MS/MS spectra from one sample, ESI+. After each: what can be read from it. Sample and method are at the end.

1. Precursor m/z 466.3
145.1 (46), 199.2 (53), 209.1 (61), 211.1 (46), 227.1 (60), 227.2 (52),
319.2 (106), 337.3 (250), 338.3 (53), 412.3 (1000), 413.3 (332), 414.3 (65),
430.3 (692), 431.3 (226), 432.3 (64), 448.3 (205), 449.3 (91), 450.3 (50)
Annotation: Ion formula probably C25H40NO5S+. The call may need more than this one scan. Eluted at 181 s.

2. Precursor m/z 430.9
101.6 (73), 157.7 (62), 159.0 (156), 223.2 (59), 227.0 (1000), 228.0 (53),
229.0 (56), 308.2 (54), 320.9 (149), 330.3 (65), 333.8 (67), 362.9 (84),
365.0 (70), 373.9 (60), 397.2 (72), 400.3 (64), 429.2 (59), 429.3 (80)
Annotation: Likely inorganic or metal-containing ion. This scan alone may not settle the call. Eluted at 613 s.

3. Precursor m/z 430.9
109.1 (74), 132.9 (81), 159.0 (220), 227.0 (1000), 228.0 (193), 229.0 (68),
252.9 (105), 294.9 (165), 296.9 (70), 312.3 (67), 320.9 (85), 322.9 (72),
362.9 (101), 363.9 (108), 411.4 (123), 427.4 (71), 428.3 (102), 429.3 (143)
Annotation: Likely inorganic or metal-containing ion. This scan alone may not settle the call. Eluted at 615 s.

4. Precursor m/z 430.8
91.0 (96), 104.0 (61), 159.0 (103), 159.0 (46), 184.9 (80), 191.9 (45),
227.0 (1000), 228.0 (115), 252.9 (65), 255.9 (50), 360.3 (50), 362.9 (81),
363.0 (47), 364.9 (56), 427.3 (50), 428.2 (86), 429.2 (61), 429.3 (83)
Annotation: Likely inorganic or metal-containing ion. This scan alone may not settle the call. Eluted at 645 s.

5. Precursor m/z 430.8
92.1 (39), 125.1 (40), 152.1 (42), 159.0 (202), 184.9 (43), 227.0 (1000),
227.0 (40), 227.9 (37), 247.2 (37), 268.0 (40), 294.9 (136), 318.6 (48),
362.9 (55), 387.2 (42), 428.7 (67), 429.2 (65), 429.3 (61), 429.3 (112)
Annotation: Likely inorganic or metal-containing ion. This scan alone may not settle the call. Eluted at 708 s.

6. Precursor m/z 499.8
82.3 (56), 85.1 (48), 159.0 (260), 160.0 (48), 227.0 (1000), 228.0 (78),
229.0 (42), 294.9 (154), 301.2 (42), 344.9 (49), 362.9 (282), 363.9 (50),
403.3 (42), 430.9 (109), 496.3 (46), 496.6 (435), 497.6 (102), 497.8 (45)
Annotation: Likely inorganic or metal-containing ion. This scan alone may not settle the call. Eluted at 748 s.

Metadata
Species: Cyanobacteria
MS platform: maXis
Preparation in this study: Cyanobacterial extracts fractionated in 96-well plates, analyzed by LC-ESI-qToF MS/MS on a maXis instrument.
Method: LC-ESI-qToF MS/MS, maXis
Data set: Cyanobacteria
